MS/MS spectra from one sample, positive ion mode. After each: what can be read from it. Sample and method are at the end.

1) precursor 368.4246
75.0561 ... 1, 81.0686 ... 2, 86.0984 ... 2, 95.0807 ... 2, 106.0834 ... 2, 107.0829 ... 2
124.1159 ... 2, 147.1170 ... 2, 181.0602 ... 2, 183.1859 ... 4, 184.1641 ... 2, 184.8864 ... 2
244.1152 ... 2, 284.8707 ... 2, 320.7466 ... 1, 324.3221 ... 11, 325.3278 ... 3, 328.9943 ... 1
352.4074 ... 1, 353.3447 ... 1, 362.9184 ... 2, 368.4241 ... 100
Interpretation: Best ion formula, uncertain: C25H54N+. Elutes at 10.2 min.

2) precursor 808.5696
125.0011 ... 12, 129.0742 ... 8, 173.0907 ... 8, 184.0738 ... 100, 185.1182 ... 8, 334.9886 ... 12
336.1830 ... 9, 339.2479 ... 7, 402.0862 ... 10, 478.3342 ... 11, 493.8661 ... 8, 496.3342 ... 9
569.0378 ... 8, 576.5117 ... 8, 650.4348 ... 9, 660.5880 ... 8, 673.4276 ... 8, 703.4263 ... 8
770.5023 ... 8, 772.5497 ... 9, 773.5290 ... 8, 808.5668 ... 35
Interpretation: Ion C42H83NO11P+, likely [M+H]+ of C42H82NO11P; structure open. Likely class: Glycerophospholipids. Elutes at 7.9 min.
Annotated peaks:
184.0738 C5H15NO4P+
185.1182 C10H17O3+
772.5497 C42H79NO9P+ loss of 2 H2O
773.5290 C42H78O10P+ loss of H2O + NH3
808.5668 C42H83NO11P+ precursor
Ranked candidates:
CCCCCCCCCCCCCCCC(=O)OCC(COP(=O)([O-])OCC[N+](C)(C)C)OC(=O)CCCCCCCC1OOC(CCCCCCCC)O1 as [M+H]+: 0.38
CCCCCCCCCCCCCCCC(=O)OCC(COP(=O)(O)OCC[N+](C)(C)C)OC(=O)CCCCCCCC1OOOC1CCCCCCCC as [M]+: 0.04
none of these: 0.58

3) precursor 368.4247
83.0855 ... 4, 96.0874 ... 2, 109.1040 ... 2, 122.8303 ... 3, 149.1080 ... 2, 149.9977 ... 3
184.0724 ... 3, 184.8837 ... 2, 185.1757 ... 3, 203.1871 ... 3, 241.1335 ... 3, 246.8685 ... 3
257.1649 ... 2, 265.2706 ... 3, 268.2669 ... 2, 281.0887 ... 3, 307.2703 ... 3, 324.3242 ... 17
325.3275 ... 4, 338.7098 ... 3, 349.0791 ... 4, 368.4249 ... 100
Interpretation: Best ion formula, uncertain: C25H54N+. Elutes at 9.6 min.

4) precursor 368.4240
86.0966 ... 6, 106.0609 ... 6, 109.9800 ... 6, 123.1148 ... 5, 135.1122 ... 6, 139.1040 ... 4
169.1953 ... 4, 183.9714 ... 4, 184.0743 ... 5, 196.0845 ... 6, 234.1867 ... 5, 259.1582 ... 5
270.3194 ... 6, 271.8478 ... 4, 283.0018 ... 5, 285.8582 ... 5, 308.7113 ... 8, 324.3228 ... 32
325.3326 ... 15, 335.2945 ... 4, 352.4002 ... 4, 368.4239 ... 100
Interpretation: Best ion formula, uncertain: C25H54N+. This scan alone may not settle the call. Elutes at 8.9 min.

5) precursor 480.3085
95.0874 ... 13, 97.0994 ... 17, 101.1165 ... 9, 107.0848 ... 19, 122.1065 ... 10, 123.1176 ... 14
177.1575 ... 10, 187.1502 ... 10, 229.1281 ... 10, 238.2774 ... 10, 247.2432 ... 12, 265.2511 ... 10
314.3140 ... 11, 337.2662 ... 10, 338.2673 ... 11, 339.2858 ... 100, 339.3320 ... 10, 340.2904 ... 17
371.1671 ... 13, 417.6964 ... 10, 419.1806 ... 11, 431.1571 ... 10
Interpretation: Best ion formula, uncertain: C23H47NO7P+. Elutes at 6.8 min.

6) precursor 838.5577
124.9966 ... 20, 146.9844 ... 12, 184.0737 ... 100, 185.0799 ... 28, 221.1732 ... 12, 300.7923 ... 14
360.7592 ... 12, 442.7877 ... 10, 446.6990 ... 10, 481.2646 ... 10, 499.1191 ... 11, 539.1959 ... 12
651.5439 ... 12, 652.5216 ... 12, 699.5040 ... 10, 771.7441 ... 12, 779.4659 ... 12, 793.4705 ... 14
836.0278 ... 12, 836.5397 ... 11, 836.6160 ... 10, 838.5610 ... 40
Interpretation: Likely the lipid PC 38:6;O2 (C46H80NO10P, [M+H]+). Elutes at 9.1 min.

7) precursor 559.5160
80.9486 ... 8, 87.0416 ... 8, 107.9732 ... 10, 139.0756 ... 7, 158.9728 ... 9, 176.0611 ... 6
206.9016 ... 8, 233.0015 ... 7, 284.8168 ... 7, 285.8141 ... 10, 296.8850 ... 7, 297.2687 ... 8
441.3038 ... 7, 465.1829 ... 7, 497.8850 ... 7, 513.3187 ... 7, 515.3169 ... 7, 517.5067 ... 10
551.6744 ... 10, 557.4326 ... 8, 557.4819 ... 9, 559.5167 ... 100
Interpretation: Best ion formula, uncertain: C34H68N2NaO2+. Another ion of the same compound would help confirm this. Elutes at 10.6 min.

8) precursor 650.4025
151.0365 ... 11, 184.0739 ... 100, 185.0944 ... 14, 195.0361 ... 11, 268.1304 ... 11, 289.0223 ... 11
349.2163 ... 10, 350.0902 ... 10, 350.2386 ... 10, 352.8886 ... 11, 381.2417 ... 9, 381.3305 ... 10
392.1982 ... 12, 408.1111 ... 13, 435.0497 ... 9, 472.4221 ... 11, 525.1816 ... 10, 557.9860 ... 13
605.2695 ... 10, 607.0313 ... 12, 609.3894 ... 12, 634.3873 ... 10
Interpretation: Best ion formula, uncertain: C32H61NO10P+. Likely class: Glycerophospholipids. Elutes at 7.0 min.
Annotated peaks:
184.0739 C5H15NO4P+
185.0944 C6H18O4P+
268.1304 C10H23NO5P+
349.2163 C24H29O2+
381.2417 C18H38O6P+

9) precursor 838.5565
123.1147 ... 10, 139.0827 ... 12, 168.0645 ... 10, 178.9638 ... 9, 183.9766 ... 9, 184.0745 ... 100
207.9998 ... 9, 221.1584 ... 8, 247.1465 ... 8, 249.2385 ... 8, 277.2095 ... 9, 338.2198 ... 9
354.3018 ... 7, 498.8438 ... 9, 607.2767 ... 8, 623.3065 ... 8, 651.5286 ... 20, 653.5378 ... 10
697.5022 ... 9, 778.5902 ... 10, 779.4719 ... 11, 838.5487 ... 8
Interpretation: Best ion formula, uncertain: C46H81NO10P+. This scan alone may not settle the call. Elutes at 9.2 min.
Annotated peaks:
168.0645 C8H10NO3+
184.0745 C5H15NO4P+
207.9998 C5H7NO6P+
247.1465 C12H24O3P+
354.3018 C21H40NO3+

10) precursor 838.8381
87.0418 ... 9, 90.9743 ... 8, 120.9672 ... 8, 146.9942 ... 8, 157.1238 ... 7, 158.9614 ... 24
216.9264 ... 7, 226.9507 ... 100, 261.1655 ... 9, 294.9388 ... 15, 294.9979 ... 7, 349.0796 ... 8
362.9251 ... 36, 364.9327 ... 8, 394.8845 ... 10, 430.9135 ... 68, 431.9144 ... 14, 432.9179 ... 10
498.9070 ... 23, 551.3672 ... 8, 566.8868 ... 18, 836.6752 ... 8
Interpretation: Likely salt cluster ion: C12H12O24Na13+. This scan alone may not settle the call. Elutes at 13.2 min.

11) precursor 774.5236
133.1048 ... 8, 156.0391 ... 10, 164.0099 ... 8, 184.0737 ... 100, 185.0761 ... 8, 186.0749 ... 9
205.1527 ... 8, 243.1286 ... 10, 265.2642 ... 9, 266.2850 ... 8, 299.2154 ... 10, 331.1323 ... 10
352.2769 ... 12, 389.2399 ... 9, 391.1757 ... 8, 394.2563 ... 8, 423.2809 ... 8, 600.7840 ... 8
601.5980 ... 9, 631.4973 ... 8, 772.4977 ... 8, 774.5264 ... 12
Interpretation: A weak lead: PS 35:2, C41H76NO10P, [M+H]+. This scan alone may not settle the call. Elutes at 8.9 min.
Annotated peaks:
164.0099 C4H7NO4P+
184.0737 C5H15NO4P+
186.0749 C8H12NO4+
266.2850 C18H36N+
391.1757 C21H27O7+
774.5264 C41H77NO10P+ precursor

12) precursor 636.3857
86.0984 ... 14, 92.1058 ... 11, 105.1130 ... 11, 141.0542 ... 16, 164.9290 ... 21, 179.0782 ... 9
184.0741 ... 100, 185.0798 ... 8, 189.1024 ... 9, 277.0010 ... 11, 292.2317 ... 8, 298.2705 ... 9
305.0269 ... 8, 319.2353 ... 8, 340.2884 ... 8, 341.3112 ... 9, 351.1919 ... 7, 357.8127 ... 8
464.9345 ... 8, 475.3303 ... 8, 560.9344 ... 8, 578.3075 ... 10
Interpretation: Best ion formula, uncertain: C31H59NO10P+. Likely class: Glycerophospholipids. Elutes at 7.6 min.
Annotated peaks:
141.0542 C7H9O3+
184.0741 C5H15NO4P+
351.1919 C16H32O6P+
578.3075 C27H49NO10P+ loss of C4H10

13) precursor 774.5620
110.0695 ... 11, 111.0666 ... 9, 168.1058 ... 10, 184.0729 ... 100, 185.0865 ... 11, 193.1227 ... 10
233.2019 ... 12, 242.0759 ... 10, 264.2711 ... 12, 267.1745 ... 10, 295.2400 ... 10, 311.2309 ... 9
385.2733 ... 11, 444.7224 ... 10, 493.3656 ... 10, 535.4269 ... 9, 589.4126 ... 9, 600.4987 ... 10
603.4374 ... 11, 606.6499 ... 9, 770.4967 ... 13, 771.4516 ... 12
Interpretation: Likely the lipid PC 34:2;O (C42H80NO9P, [M+H]+). Elutes at 9.9 min.
Annotated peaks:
184.0729 C5H15NO4P+
193.1227 C12H17O2+
267.1745 C19H23O+
295.2400 C15H36O3P+
493.3656 C26H54O6P+
535.4269 C33H60O3P+
603.4374 C33H64O7P+ loss of C9H17NO2

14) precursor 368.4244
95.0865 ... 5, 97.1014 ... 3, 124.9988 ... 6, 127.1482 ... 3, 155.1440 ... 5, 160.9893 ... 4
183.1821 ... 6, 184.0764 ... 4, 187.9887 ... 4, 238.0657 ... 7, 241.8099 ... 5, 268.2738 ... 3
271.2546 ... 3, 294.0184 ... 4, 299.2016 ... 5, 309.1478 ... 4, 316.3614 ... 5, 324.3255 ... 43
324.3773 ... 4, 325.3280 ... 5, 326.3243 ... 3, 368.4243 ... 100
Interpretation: Best ion formula, uncertain: C25H54N+. This scan alone may not settle the call. Elutes at 8.4 min.

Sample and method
Organism: Mus musculus
Mass spectrometer: maXis
Study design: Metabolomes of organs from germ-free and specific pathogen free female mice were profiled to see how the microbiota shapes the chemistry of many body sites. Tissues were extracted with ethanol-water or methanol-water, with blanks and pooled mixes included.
Run details: genotype: germ free; sex: female; extract: ethanol-water (9:1); method: extraction ethanol-water (9:1); C18 positive ESI; health: healthy
Title: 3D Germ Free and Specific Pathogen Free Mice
Keywords: mouse
Repository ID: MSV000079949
